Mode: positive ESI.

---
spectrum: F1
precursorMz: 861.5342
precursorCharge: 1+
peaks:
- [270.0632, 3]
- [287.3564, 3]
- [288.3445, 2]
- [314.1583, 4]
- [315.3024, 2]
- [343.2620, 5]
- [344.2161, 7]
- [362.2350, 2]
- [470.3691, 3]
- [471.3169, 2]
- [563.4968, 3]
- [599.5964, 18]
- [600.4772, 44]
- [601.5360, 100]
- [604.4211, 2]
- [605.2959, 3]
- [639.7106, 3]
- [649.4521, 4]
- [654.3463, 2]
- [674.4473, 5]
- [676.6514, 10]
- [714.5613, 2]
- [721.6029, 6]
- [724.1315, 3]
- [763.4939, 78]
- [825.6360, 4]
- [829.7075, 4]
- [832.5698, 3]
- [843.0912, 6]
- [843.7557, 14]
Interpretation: Best ion formula, uncertain: C45H80O13P+. What was isolated is the M+2 isotope of that ion. Retention 43.8 min.

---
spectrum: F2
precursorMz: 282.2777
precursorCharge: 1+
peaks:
- [95.0855, 10, "C7H11+"]
- [97.0647, 4, "C6H9O+"]
- [97.1011, 17, "C7H13+"]
- [100.0756, 7, "C5H10NO+"]
- [107.0855, 4, "C8H11+"]
- [109.1011, 9, "C8H13+"]
- [111.0804, 6, "C7H11O+"]
- [111.1168, 12, "C8H15+"]
- [114.0912, 12, "C6H12NO+"]
- [121.1011, 10, "C9H13+"]
- [123.1167, 6, "C9H15+"]
- [125.0960, 5, "C8H13O+"]
- [125.1323, 3, "C9H17+"]
- [128.1068, 10, "C7H14NO+"]
- [135.1167, 14, "C10H15+"]
- [137.1323, 3, "C10H17+"]
- [139.1115, 5, "C9H15O+"]
- [142.1224, 7, "C8H16NO+"]
- [149.1323, 12, "C11H17+"]
- [151.1479, 4, "C11H19+"]
- [153.1271, 4, "C10H17O+"]
- [156.1381, 6, "C9H18NO+"]
- [163.1479, 8]
- [165.1636, 3, "C12H21+"]
- [167.1428, 3, "C11H19O+"]
- [170.1537, 5, "C10H20NO+"]
- [177.1635, 5]
- [181.1585, 3, "C12H21O+"]
- [184.1693, 4, "C11H22NO+ (loss of C7H14)"]
- [191.1792, 4]
- [198.1848, 4, "C12H24NO+ (loss of C6H12)"]
- [212.2006, 4, "C13H26NO+ (loss of C5H10)"]
- [226.2162, 3, "C14H28NO+ (loss of C4H8)"]
- [247.2416, 39, "C18H31+ (loss of H2O + NH3)"]
- [265.2522, 34, "C18H33O+ (loss of NH3)"]
- [282.2788, 100, "precursor"]
Interpretation: A weak lead: FA 18:1 amide, C18H35NO, [M+H]+. Retention 43.9 min.

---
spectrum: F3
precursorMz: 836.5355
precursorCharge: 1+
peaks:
- [91.0538, 13, "C7H7+"]
- [93.0700, 17, "C7H9+"]
- [95.0854, 20, "C7H11+"]
- [98.8804, 8]
- [98.9656, 9]
- [109.1007, 14, "C8H13+"]
- [119.0848, 14, "C9H11+"]
- [131.0860, 18, "C10H11+"]
- [149.1140, 9]
- [184.0725, 86, "C5H15NO4P+"]
- [188.2058, 8]
- [233.9313, 12]
- [293.2237, 10, "C15H34O3P+"]
- [298.3617, 10]
- [341.3033, 32, "C21H41O3+"]
- [368.9566, 9]
- [394.6551, 9]
- [433.3122, 9]
- [583.4284, 9]
- [630.9061, 10]
- [651.5278, 100]
- [667.3978, 9, "C36H60O9P+"]
- [691.1902, 10]
- [693.2221, 12]
Interpretation: A weak lead: PS 40:6, C46H78NO10P, [M+H]+. This scan alone may not settle the call. Retention 44.0 min.

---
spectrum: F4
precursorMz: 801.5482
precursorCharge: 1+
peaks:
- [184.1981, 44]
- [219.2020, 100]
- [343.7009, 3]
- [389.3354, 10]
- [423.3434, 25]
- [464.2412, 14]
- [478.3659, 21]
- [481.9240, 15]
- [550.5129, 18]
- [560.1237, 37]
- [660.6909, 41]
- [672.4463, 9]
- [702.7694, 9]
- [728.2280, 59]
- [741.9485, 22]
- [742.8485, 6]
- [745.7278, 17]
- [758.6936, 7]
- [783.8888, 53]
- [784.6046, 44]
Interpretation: Best ion formula, uncertain: C48H73N4O6+. This ion alone may not settle the call. Much of the strong signal is not assigned to this ion. Retention 44.2 min.

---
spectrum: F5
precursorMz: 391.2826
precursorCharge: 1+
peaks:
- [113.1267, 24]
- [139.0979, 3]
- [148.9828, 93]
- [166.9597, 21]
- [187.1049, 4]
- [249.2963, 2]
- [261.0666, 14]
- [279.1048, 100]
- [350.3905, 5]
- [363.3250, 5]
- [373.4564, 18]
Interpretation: Best ion formula, uncertain: C24H39O4+. This scan alone may not settle the call. Much of the strong signal is not assigned to this ion. Retention 44.3 min.

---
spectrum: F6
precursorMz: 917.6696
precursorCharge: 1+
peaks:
- [363.2113, 3]
- [469.3547, 72, "C26H50N2O3P+"]
- [470.3716, 100]
- [471.4406, 49, "C29H59O4+"]
- [613.2856, 7]
- [639.7299, 3]
- [657.4905, 4]
- [675.5745, 4]
- [732.4552, 8, "C41H67NO8P+"]
- [804.4739, 2]
- [819.7502, 2]
- [830.5154, 6]
- [837.5175, 3]
- [843.9233, 2]
- [857.6195, 3]
- [899.6387, 14, "C53H90NO8P+•"]
- [900.7037, 6]
Interpretation: Best ion formula, uncertain: C53H94N2O8P+. Retention 44.4 min.

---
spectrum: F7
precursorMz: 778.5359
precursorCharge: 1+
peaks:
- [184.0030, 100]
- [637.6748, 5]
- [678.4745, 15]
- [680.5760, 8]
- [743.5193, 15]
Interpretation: Likely the lipid PC 36:6 (C44H76NO8P, [M+H]+). This scan alone may not settle the call. Retention 44.4 min.

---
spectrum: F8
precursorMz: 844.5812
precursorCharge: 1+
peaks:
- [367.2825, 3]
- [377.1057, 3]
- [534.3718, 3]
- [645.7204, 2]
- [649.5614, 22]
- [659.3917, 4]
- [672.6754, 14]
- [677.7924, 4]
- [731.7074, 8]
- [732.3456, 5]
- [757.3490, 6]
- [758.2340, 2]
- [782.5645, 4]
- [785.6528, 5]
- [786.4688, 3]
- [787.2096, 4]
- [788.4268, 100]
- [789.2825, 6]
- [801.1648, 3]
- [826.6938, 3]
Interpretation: Best ion formula, uncertain: C49H83NO8P+. Much of the strong signal is not assigned to this ion. Retention 44.5 min.

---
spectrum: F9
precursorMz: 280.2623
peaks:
- [95.0854, 17, "C7H11+"]
- [97.1011, 8, "C7H13+"]
- [100.0756, 5, "C5H10NO+"]
- [107.0854, 4, "C8H11+"]
- [109.1010, 18, "C8H13+"]
- [111.1166, 4, "C8H15+"]
- [114.0911, 10, "C6H12NO+"]
- [119.0853, 4, "C9H11+"]
- [121.1010, 9, "C9H13+"]
- [123.1166, 13, "C9H15+"]
- [125.0960, 4, "C8H13O+"]
- [128.1067, 9, "C7H14NO+"]
- [133.1010, 9, "C10H13+"]
- [135.1166, 10, "C10H15+"]
- [137.1323, 9, "C10H17+"]
- [139.1113, 4, "C9H15O+"]
- [142.1223, 6, "C8H16NO+"]
- [147.1166, 9, "C11H15+"]
- [149.1322, 11, "C11H17+"]
- [151.1478, 8, "C11H19+"]
- [156.1381, 5, "C9H18NO+"]
- [161.1321, 9]
- [163.1478, 9, "C12H19+"]
- [165.1271, 3]
- [165.1635, 11, "C12H21+"]
- [170.1537, 5, "C10H20NO+"]
- [175.1479, 8]
- [179.1792, 8, "C13H23+"]
- [184.1692, 6, "C11H22NO+ (loss of C7H12)"]
- [189.1632, 6]
- [198.1847, 4, "C12H24NO+ (loss of C6H10)"]
- [219.2102, 3]
- [221.2257, 5, "C16H29+ (loss of C2H5NO)"]
- [245.2258, 66, "C18H29+ (loss of H2O + NH3)"]
- [263.2366, 90, "C18H31O+ (loss of NH3)"]
- [280.2628, 100, "precursor"]
Interpretation: Likely the lipid FA 18:2 amide (C18H33NO, [M+H]+). Retention 44.5 min.

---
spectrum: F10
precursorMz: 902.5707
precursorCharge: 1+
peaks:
- [207.9021, 3]
- [286.9997, 89, "C3H12O13P+"]
- [306.8967, 3]
- [400.2337, 3]
- [437.2148, 3]
- [462.4179, 2]
- [488.2822, 3]
- [505.3021, 5]
- [509.1916, 4]
- [513.3267, 2]
- [553.0448, 3]
- [571.5132, 3]
- [574.0141, 4]
- [599.3909, 10, "C29H60O10P+"]
- [618.3171, 3]
- [619.2715, 3]
- [621.3209, 2]
- [639.4578, 8, "C33H68O9P+"]
- [647.3182, 7, "C31H52O12P+"]
- [688.3925, 3]
- [695.6499, 4]
- [717.5054, 37]
- [730.3782, 8]
- [742.4648, 5, "C39H69NO10P+"]
- [772.5952, 4]
- [787.6805, 4]
- [804.6227, 9]
- [808.4293, 3]
- [813.4419, 4]
- [814.4330, 9]
- [815.4524, 100]
- [816.5072, 11]
- [843.5658, 4]
- [844.6644, 4]
- [884.5948, 4]
- [885.4277, 4]
Interpretation: Ion formula C47H85NO13P+; adduct and structure open. Likely class: Glycerophospholipids. This ion alone may not settle the call. Retention 44.6 min.

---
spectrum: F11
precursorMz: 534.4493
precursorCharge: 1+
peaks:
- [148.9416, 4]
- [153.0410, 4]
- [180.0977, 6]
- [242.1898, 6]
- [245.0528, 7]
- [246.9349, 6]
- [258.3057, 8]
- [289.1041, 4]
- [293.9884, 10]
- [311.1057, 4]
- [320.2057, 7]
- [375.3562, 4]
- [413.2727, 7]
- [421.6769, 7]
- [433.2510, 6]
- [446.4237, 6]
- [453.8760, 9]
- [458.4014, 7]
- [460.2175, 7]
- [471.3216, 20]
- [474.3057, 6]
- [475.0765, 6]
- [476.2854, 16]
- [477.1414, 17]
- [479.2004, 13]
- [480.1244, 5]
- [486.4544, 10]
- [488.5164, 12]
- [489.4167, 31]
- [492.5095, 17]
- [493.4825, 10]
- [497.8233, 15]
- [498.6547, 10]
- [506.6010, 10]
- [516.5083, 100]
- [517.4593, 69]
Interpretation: Best ion formula, uncertain: C33H60NO4+. This scan alone may not settle the call. Much of the strong signal is not assigned to this ion. Retention 44.6 min.

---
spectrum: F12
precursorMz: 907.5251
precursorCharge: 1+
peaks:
- [282.9484, 19, "C6H4O11P+"]
- [625.5450, 9]
- [647.5102, 100]
- [648.2391, 4]
- [665.5270, 4]
- [721.5386, 6]
- [722.5591, 12]
- [819.5267, 3]
- [820.5179, 5]
Interpretation: Likely formula C47H81O13P ([M+Na]+, ion C47H81NaO13P+). This scan alone may not settle the call. Retention 44.6 min.

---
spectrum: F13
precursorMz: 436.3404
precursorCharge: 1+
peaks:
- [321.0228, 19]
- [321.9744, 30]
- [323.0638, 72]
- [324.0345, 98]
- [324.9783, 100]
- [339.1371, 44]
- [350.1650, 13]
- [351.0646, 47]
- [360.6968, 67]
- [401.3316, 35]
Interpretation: Best ion formula, uncertain: C26H46NO4+. Much of the strong signal is not assigned to this ion. Retention 44.7 min.

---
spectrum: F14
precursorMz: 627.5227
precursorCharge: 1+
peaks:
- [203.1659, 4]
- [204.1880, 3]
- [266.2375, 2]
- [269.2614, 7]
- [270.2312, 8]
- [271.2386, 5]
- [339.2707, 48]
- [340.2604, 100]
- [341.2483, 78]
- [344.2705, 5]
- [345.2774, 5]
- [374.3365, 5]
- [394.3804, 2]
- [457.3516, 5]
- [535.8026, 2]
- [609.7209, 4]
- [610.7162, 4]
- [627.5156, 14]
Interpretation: Best ion formula, uncertain: C41H69O4+. Retention 44.9 min.

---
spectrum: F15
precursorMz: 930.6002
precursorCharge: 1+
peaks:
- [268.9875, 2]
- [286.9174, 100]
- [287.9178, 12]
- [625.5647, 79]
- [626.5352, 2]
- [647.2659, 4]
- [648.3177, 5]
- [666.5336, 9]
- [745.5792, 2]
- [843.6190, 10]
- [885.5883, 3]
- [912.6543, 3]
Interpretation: Best ion formula, uncertain: C49H89NO13P+. This scan alone may not settle the call. Retention 44.9 min.

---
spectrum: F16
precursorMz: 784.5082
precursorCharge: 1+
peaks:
- [183.9780, 11]
- [269.2816, 9]
- [341.3682, 5]
- [399.2578, 6]
- [436.2840, 4]
- [437.4854, 6]
- [440.3410, 6]
- [455.3603, 2]
- [460.1889, 5]
- [472.6942, 5]
- [480.2943, 3]
- [505.2775, 2]
- [510.3816, 4]
- [521.1252, 2]
- [528.4255, 5, "C30H58NO6+"]
- [545.5089, 3]
- [565.4324, 5]
- [566.5077, 6]
- [584.6185, 4]
- [585.6641, 2]
- [599.4417, 100, "C34H64O6P+"]
- [600.0439, 3]
- [643.4545, 7]
- [645.6107, 3]
- [682.3121, 3]
- [686.4327, 90, "C40H63O7P+•"]
- [687.2604, 6]
- [696.5951, 5]
- [697.5767, 2]
- [714.1318, 2]
- [725.5541, 16]
- [727.5259, 2]
- [749.5966, 6]
- [766.5627, 5]
- [769.4713, 4]
Interpretation: Ion formula C42H75NO10P+; adduct and structure open. This scan alone may not settle the call. Retention 45.0 min.

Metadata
Organism: Mus musculus
Mass spectrometer: LTQ Orbitrap Velos
Strain: C57BL/6J
Material: brain cortex
Treatment: wild-type West Nile virus
Extract: MPLEx chloroform/methanol, lipid phase
Time: 4 days
Method: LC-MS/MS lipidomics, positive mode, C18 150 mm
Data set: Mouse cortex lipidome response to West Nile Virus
Tags: omics, lipidomics, WNV
